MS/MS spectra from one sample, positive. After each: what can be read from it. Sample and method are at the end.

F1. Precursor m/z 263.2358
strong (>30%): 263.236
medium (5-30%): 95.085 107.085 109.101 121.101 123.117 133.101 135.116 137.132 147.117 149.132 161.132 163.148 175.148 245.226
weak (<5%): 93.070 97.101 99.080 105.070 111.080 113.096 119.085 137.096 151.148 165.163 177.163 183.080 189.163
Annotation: Ion formula C18H31O+; adduct and structure open. Likely class: Fatty Acyls. (p = 1.00). tR 1152 s.
Peak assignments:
- 93.070 C7H9+
- 95.085 C7H11+
- 97.101 C7H13+
- 99.080 C6H11O+
- 105.070 C8H9+
- 107.085 C8H11+
- 109.101 C8H13+
- 111.080 C7H11O+
- 113.096 C7H13O+
- 119.085 C9H11+
- 121.101 C9H13+
- 123.117 C9H15+
- 133.101 C10H13+
- 135.116 C10H15+
- 137.096 C9H13O+
- 137.132 C10H17+
- 147.117 C11H15+
- 149.132 C11H17+
- 151.148 C11H19+
- 161.132 C12H17+
- 163.148 C12H19+
- 165.163 C12H21+ (loss of C6H10O)
- 175.148 C13H19+ (loss of C5H12O)
- 177.163 C13H21+ (loss of C5H10O)
- 189.163 C14H21+ (loss of C4H10O)
- 245.226 C18H29+ (loss of H2O)
- 263.236 C18H31O+ precursor

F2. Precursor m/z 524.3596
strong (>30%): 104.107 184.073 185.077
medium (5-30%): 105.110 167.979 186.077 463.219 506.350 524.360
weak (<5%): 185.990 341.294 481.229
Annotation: Best ion formula, uncertain: C26H53NO7P+. The selected precursor is its M+2 isotope peak. (p = 0.82). tR 1156 s.

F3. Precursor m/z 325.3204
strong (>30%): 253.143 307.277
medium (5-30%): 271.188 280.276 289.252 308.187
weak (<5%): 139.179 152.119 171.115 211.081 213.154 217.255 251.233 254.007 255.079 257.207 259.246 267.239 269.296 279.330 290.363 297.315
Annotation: Best ion formula, uncertain: C20H41N2O+. A better scan would help confirm this. Much of the strong signal is not assigned to this ion. tR 1160 s.

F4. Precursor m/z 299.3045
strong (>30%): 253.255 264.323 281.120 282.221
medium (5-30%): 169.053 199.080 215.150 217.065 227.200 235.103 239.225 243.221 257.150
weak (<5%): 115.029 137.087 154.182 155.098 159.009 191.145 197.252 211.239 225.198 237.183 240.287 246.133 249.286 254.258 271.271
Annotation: Best ion formula, uncertain: C18H39N2O+. A better scan would help confirm this. Much of the strong signal is not assigned to this ion. tR 1164 s.

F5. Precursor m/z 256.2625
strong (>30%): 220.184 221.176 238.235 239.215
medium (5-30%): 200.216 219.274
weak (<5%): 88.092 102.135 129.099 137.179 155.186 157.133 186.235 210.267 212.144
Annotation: Best ion formula, uncertain: C16H34NO+. A better scan would help confirm this. Much of the strong signal is not assigned to this ion. tR 1165 s.

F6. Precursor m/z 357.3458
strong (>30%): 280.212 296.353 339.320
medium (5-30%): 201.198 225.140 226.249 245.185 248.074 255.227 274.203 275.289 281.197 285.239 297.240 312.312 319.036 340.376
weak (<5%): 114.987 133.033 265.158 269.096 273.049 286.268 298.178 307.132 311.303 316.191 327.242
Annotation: Best ion formula, uncertain: C21H45N2O2+. A better scan would help confirm this. Much of the strong signal is not assigned to this ion. tR 1171 s.

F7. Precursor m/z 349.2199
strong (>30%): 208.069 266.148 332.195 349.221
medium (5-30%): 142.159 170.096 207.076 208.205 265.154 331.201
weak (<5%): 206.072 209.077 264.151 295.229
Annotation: Precursor loses NH3 to 332.195. Fragments with one fitting formula: 142.159 C9H20N+. Tentative formulas, best first: C16H30N4NaO3+, score 0.11. tR 1173 s.

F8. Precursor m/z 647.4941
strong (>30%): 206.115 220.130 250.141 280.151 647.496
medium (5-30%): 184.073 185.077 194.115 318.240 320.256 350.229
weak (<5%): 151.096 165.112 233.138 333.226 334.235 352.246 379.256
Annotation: Likely formula C36H68N2O6 ([M+Na]+, ion C36H68N2NaO6+). (p = 0.76). tR 1181 s.
Peak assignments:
- 194.115 C9H17NNaO2+
- 206.115 C10H17NNaO2+
- 220.130 C11H19NNaO2+
- 250.141 C12H21NNaO3+
- 280.151 C13H23NNaO4+
- 318.240 C18H33NNaO2+
- 320.256 C18H35NNaO2+
- 350.229 C18H33NNaO4+
- 647.496 C36H68N2NaO6+ precursor

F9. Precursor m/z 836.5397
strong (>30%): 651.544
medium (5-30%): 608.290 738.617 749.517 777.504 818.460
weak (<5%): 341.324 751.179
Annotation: Best ion formula, uncertain: C46H79NO10P+. Likely class: Glycerophospholipids. (p = 0.76). tR 1183 s.
Peak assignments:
- 651.544 C40H76O4P+
- 777.504 C44H74O9P+ (loss of C2H5NO)

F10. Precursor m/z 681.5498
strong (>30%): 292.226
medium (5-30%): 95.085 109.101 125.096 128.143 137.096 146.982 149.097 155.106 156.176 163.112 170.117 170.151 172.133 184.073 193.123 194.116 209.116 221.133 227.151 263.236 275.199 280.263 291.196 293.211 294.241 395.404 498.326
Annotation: Fragments with one fitting formula: 172.133 C9H18NO2+, 163.112 C11H15O+, 137.096 C9H13O+, 128.143 C8H18N+, 125.096 C8H13O+, 109.101 C8H13+, 95.085 C7H11+. tR 1185 s.

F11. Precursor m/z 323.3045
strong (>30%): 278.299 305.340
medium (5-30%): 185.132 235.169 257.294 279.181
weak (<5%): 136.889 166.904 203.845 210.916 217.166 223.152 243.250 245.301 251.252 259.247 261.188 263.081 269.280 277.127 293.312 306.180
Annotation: Best ion formula, uncertain: C20H39N2O+. A better scan would help confirm this. tR 1187 s.

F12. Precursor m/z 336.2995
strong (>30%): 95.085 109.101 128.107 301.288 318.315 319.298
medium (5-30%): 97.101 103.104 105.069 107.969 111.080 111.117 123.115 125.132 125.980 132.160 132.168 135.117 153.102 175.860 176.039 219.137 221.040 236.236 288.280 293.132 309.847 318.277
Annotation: Fragments with one fitting formula: 153.102 C8H13N2O+, 135.117 C10H15+, 128.107 C7H14NO+, 125.132 C9H17+, 111.117 C8H15+, 111.080 C7H11O+, 109.101 C8H13+, 105.069 C8H9+, 97.101 C7H13+, 95.085 C7H11+. tR 1189 s.

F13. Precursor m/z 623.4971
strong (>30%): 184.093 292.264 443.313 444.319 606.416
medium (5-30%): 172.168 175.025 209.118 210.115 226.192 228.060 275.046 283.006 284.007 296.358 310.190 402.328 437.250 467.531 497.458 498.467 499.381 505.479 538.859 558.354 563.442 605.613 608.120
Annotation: Best ion formula, uncertain: C36H67N2O6+. Another ion of the same compound would help confirm this. tR 1193 s.

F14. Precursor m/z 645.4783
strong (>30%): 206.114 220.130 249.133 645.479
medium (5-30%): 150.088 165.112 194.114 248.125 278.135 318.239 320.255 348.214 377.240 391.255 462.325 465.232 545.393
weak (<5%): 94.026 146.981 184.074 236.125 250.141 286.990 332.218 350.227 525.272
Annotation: Likely formula C36H66N2O6 ([M+Na]+, ion C36H66N2NaO6+). (p = 0.76). tR 1201 s.
Peak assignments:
- 150.088 C7H13NNaO+
- 165.112 C7H17O4+
- 194.114 C9H17NNaO2+
- 206.114 C10H17NNaO2+
- 220.130 C11H19NNaO2+
- 248.125 C12H19NNaO3+
- 249.133 C11H21O6+
- 250.141 C12H21NNaO3+
- 278.135 C13H21NNaO4+
- 318.239 C18H33NNaO2+
- 320.255 C18H35NNaO2+
- 348.214 C18H31NNaO4+
- 377.240 C19H34N2NaO4+
- 391.255 C20H36N2NaO4+
- 645.479 C36H66N2NaO6+ precursor

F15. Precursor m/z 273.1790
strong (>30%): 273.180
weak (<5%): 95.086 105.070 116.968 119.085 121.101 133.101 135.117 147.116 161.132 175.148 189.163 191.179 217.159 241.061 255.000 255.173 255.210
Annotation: Fragments with one fitting formula: 135.117 C10H15+, 121.101 C9H13+, 95.086 C7H11+. tR 1201 s.

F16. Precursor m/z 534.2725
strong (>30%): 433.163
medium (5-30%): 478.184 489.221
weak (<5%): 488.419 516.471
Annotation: Best ion formula, uncertain: C34H36N3O3+. A better scan would help confirm this. Much of the strong signal is not assigned to this ion. tR 1204 s.

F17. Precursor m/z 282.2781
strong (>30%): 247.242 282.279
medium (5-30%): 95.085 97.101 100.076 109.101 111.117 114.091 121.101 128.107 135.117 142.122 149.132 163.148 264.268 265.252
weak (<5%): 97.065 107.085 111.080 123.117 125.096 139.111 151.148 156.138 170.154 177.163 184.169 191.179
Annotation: A weak lead: FA 18:1 amide, C18H35NO, [M+H]+. (p = 0.50). tR 1205 s.
Peak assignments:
- 95.085 C7H11+
- 97.065 C6H9O+
- 97.101 C7H13+
- 100.076 C5H10NO+
- 107.085 C8H11+
- 109.101 C8H13+
- 111.080 C7H11O+
- 111.117 C8H15+
- 114.091 C6H12NO+
- 121.101 C9H13+
- 123.117 C9H15+
- 125.096 C8H13O+
- 128.107 C7H14NO+
- 135.117 C10H15+
- 139.111 C9H15O+
- 142.122 C8H16NO+
- 149.132 C11H17+
- 151.148 C11H19+
- 156.138 C9H18NO+
- 170.154 C10H20NO+
- 184.169 C11H22NO+ (loss of C7H14)
- 247.242 C18H31+ (loss of H2O + NH3)
- 264.268 C18H34N+ (loss of H2O)
- 265.252 C18H33O+ (loss of NH3)
- 282.279 C18H36NO+ precursor

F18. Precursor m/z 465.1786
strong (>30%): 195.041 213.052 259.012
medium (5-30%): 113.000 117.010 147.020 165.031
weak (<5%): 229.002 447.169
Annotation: Tentative formulas, best first: C20H35O8P2+, score 0.52. If right, neutral C20H34O8P2, [M+H]+. Under C20H35O8P2+: assigned ions: 447.169 C20H33O7P2+, 259.012 C6H13O7P2+, 195.041 C6H12O5P+, 165.031 C5H10O4P+, 147.020 C5H8O3P+, 113.000 CH6O4P+. tR 1207 s.

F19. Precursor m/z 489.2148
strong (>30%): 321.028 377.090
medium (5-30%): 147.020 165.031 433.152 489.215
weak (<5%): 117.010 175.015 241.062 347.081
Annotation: Precursor loses C4H8 to 433.152. Tentative formulas, best first: C23H39O7P2+, score 0.30. tR 1210 s.

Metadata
Organism: Mus musculus
Mass spectrometer: LTQ Orbitrap Velos
Preparation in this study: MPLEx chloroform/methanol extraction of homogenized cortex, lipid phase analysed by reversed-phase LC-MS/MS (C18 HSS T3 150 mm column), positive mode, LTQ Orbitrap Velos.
Treatment: wild-type West Nile virus
Strain: C57BL/6J
Material: brain cortex
Time: 6 days
Extract: MPLEx chloroform/methanol, lipid phase
Method: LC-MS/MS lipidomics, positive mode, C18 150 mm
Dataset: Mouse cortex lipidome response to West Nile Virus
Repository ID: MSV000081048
